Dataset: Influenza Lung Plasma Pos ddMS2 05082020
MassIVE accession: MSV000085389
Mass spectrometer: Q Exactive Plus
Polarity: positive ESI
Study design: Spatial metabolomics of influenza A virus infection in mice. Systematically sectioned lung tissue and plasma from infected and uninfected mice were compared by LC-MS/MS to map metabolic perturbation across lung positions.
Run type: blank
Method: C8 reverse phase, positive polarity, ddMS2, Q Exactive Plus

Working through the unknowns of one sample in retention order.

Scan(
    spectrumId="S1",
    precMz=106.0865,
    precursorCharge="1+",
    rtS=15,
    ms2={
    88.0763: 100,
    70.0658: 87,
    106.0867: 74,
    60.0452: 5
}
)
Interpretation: [M+H]+ of C4H11NO2, probably Diethanolamine, OCCNCCO. Likely class: Organonitrogen compounds. (p = 0.87).
Annotated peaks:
  106.0867 precursor
  88.0763 C4H10NO+
  70.0658 C4H8N+
  60.0452 C2H6NO+
Chance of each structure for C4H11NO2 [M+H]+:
  87% Diethanolamine, OCCNCCO
  13% other

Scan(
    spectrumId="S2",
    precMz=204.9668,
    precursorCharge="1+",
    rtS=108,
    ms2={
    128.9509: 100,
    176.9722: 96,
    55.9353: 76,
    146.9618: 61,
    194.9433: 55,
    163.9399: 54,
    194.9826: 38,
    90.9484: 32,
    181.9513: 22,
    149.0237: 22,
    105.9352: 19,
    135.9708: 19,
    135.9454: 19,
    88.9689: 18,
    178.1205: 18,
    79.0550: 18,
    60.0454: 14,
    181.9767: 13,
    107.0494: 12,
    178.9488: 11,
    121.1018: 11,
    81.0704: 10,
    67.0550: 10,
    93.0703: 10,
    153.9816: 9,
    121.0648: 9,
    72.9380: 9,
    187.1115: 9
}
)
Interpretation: Likely inorganic or metal-containing ion. (p = 0.80)

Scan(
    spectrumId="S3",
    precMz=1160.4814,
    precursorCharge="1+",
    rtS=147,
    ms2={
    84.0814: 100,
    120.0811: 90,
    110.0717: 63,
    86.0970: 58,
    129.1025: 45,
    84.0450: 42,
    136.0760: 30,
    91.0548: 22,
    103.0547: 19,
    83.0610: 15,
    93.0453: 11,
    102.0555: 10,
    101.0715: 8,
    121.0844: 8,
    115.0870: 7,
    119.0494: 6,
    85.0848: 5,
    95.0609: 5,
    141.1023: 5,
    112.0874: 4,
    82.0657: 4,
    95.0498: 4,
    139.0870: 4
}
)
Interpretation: Fragments with one fitting formula: 120.0811 C8H10N+, 115.0870 C5H11N2O+, 110.0717 C5H8N3+, 103.0547 C8H7+, 102.0555 C4H8NO2+, 101.0715 C4H9N2O+, 95.0609 C5H7N2+, 93.0453 C5H5N2+, 91.0548 C7H7+, 86.0970 C5H12N+, 84.0814 C5H10N+, 84.0450 C4H6NO+, 83.0610 C4H7N2+. Formula: undetermined. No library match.

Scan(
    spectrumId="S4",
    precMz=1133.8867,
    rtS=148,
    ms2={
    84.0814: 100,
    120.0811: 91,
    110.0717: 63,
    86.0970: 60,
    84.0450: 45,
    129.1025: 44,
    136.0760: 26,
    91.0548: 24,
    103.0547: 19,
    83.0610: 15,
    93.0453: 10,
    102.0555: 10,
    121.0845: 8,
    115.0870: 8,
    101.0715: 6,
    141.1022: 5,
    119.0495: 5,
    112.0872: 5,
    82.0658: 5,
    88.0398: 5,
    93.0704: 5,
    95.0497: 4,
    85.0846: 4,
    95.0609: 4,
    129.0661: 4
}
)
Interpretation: Fragments with one fitting formula: 120.0811 C8H10N+, 115.0870 C5H11N2O+, 110.0717 C5H8N3+, 103.0547 C8H7+, 102.0555 C4H8NO2+, 101.0715 C4H9N2O+, 93.0453 C5H5N2+, 91.0548 C7H7+, 86.0970 C5H12N+, 84.0814 C5H10N+, 84.0450 C4H6NO+, 83.0610 C4H7N2+. Formula: undetermined. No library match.

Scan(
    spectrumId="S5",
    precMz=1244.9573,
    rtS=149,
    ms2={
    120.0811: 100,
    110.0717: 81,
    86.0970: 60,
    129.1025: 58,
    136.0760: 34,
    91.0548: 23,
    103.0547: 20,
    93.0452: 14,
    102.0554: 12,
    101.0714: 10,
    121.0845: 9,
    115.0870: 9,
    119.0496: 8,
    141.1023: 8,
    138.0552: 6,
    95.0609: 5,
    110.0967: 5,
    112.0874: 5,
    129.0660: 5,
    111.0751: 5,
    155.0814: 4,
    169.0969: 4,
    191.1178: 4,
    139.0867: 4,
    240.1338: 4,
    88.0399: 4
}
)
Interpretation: Fragments with one fitting formula: 120.0811 C8H10N+, 115.0870 C5H11N2O+, 112.0874 C5H10N3+, 110.0967 C7H12N+, 110.0717 C5H8N3+, 103.0547 C8H7+, 102.0554 C4H8NO2+, 101.0714 C4H9N2O+, 95.0609 C5H7N2+, 93.0452 C5H5N2+, 91.0548 C7H7+, 86.0970 C5H12N+. Formula: undetermined. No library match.

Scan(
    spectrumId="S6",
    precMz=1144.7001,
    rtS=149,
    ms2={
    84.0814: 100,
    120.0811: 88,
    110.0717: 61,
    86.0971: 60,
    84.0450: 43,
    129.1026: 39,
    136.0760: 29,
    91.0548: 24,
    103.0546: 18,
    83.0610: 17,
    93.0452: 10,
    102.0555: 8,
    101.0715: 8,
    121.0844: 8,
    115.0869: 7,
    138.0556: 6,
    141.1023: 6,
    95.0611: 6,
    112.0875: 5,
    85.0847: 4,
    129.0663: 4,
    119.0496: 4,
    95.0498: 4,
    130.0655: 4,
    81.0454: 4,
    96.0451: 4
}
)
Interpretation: Fragments with one fitting formula: 138.0556 C7H8NO2+, 120.0811 C8H10N+, 115.0869 C5H11N2O+, 110.0717 C5H8N3+, 103.0546 C8H7+, 102.0555 C4H8NO2+, 101.0715 C4H9N2O+, 95.0611 C5H7N2+, 93.0452 C5H5N2+, 91.0548 C7H7+, 86.0971 C5H12N+, 84.0814 C5H10N+, 84.0450 C4H6NO+, 83.0610 C4H7N2+. Formula: undetermined. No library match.

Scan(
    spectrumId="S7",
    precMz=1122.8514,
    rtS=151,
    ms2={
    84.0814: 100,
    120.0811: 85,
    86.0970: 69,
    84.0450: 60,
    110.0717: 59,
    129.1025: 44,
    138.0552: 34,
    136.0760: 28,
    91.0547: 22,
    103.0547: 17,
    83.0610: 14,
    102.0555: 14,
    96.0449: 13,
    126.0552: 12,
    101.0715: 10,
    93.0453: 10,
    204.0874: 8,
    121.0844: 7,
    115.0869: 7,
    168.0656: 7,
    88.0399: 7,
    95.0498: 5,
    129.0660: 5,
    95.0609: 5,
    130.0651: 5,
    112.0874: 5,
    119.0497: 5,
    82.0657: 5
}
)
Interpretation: Fragments with one fitting formula: 130.0651 C9H8N+, 129.0660 C5H9N2O2+, 120.0811 C8H10N+, 115.0869 C5H11N2O+, 112.0874 C5H10N3+, 110.0717 C5H8N3+, 103.0547 C8H7+, 102.0555 C4H8NO2+, 101.0715 C4H9N2O+, 96.0449 C5H6NO+, 95.0609 C5H7N2+, 95.0498 C6H7O+, 93.0453 C5H5N2+, 91.0547 C7H7+, 88.0399 C3H6NO2+, 86.0970 C5H12N+, 84.0814 C5H10N+, 84.0450 C4H6NO+, 83.0610 C4H7N2+. Formula: undetermined. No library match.

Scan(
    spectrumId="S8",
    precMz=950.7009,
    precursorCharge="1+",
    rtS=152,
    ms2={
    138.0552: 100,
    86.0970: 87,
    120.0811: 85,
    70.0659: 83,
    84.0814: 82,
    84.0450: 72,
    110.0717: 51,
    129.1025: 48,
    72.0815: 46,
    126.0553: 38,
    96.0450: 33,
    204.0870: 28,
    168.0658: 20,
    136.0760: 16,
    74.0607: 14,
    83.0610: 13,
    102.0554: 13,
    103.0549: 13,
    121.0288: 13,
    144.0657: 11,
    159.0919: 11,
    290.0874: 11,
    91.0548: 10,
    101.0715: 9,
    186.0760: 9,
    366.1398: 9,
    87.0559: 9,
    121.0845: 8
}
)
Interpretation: Fragments with one fitting formula: 159.0919 C10H11N2+, 144.0657 C6H10NO3+, 126.0553 C6H8NO2+, 120.0811 C8H10N+, 110.0717 C5H8N3+, 103.0549 C8H7+, 102.0554 C4H8NO2+, 101.0715 C4H9N2O+, 96.0450 C5H6NO+, 91.0548 C7H7+, 87.0559 C3H7N2O+, 86.0970 C5H12N+, 84.0814 C5H10N+, 84.0450 C4H6NO+, 83.0610 C4H7N2+, 74.0607 C3H8NO+, 72.0815 C4H10N+, 70.0659 C4H8N+. Formula: undetermined. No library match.
